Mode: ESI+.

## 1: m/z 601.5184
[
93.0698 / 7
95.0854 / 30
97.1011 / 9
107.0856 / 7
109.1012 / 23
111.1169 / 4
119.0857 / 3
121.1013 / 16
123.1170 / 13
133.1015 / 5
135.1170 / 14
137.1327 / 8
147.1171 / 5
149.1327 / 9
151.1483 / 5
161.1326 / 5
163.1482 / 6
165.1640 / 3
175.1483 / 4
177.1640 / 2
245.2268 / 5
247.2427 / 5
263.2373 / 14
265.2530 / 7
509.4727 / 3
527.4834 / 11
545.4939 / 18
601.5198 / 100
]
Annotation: Ion formula probably C39H69O4+. tR 22.6 min.
Fragment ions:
601.5198: C39H69O4+ precursor
545.4939: C36H65O3+
527.4834: C36H63O2+
509.4727: C36H61O+
265.2530: C18H33O+
263.2373: C18H31O+
247.2427: C18H31+
245.2268: C18H29+
177.1640: C13H21+
175.1483: C13H19+
165.1640: C12H21+
163.1482: C12H19+
161.1326: C12H17+
151.1483: C11H19+
149.1327: C11H17+
147.1171: C11H15+
137.1327: C10H17+
135.1170: C10H15+
133.1015: C10H13+
123.1170: C9H15+
121.1013: C9H13+
119.0857: C9H11+
111.1169: C8H15+
109.1012: C8H13+
107.0856: C8H11+
97.1011: C7H13+
95.0854: C7H11+
93.0698: C7H9+

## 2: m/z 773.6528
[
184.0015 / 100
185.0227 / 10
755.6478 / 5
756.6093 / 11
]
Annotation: Likely the lipid SM 39:1;O2 (C44H89N2O6P, [M+H]+). A better scan would help confirm this. tR 22.9 min.
Fragment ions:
184.0015: C3H7NO6P+

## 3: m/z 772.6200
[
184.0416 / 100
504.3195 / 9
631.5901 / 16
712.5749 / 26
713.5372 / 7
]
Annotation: Ion formula probably C44H87NO7P+. A better scan would help confirm this. Some main peaks are unassigned, so the spectrum may be mixed. tR 22.9 min.

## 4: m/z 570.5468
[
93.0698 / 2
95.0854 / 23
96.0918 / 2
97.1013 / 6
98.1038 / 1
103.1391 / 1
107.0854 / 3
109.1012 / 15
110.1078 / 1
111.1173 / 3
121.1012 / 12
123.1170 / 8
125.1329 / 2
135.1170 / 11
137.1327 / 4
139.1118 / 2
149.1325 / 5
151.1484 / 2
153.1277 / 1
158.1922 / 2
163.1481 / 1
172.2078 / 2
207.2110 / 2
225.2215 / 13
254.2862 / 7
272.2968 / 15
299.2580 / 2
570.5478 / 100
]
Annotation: Small ions: 163.1481 C12H19+, 153.1277 C10H17O+, 151.1484 C11H19+, 149.1325 C11H17+, 139.1118 C9H15O+, 137.1327 C10H17+, 135.1170 C10H15+, 125.1329 C9H17+, 123.1170 C9H15+, 121.1012 C9H13+, 111.1173 C8H15+, 109.1012 C8H13+, 107.0854 C8H11+, 97.1013 C7H13+, 95.0854 C7H11+, 93.0698 C7H9+. No confident formula. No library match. tR 22.7 min.

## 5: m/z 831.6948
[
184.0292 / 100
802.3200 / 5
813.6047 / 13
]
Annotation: Likely the lipid SM 42:1;O3 (C47H95N2O7P, [M+H]+). A better scan would help confirm this. tR 22.6 min.
Fragment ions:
184.0292: C8H9O3P+•

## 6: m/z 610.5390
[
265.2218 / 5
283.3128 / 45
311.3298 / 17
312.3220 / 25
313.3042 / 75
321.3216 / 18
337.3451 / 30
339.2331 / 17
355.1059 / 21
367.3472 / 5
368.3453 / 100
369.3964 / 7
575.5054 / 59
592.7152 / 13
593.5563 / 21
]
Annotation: Ion formula probably C37H72NO5+. tR 22.7 min.

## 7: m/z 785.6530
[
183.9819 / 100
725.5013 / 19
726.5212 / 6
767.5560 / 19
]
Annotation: Ion formula probably C45H90N2O6P+. A better scan would help confirm this. Some main peaks are unassigned, so the spectrum may be mixed. tR 22.6 min.

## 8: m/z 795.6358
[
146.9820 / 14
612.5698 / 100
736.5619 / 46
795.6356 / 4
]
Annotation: C44H89N2NaO6P+; most likely C44H89N2O6P as [M+Na]+. No structure assigned. Likely class: Sphingolipids. tR 22.8 min.
Fragment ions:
795.6356: C44H89N2NaO6P+ precursor
736.5619: C41H80NNaO6P+
146.9820: C2H5NaO4P+

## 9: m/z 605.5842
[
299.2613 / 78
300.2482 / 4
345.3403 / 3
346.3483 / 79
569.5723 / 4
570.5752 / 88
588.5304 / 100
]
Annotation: Reads as inorganic or metal-containing ion. A better scan would help confirm this. tR 22.7 min.

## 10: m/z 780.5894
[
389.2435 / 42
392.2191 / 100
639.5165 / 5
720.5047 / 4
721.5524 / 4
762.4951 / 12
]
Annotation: Composition C45H83NO7P+; not identified further. Likely class: Glycerophospholipids. A better scan would help confirm this. tR 22.9 min.
Fragment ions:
392.2191: C18H35NO6P+

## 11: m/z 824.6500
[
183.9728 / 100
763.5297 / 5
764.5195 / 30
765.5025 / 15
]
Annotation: Composition C48H91NO7P+; not identified further. A better scan would help confirm this. Some main peaks are unassigned, so the spectrum may be mixed. tR 23.0 min.

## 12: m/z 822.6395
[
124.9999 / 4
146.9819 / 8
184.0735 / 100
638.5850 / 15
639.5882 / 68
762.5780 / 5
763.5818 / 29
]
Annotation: A weak lead: PC O-40:5, C48H88NO7P, [M+H]+. tR 22.9 min.
Fragment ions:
762.5780: C45H81NO6P+
639.5882: C47H75+
184.0735: C5H15NO4P+

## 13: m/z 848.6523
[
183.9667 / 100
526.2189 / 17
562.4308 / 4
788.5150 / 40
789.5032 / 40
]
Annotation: Ion formula probably C50H91NO7P+. A better scan would help confirm this. Some main peaks are unassigned, so the spectrum may be mixed. tR 22.8 min.

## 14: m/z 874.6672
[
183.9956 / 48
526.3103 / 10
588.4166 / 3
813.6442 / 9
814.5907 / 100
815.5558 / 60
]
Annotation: Ion formula probably C52H93NO7P+. A better scan would help confirm this. tR 23.0 min.
Fragment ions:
814.5907: C49H83O7P+•

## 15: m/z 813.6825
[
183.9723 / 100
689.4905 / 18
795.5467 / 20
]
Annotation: Ion formula probably C47H94N2O6P+. A better scan would help confirm this. Some main peaks are unassigned, so the spectrum may be mixed. tR 23.0 min.

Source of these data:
Instrument: LTQ Velos ETD
Study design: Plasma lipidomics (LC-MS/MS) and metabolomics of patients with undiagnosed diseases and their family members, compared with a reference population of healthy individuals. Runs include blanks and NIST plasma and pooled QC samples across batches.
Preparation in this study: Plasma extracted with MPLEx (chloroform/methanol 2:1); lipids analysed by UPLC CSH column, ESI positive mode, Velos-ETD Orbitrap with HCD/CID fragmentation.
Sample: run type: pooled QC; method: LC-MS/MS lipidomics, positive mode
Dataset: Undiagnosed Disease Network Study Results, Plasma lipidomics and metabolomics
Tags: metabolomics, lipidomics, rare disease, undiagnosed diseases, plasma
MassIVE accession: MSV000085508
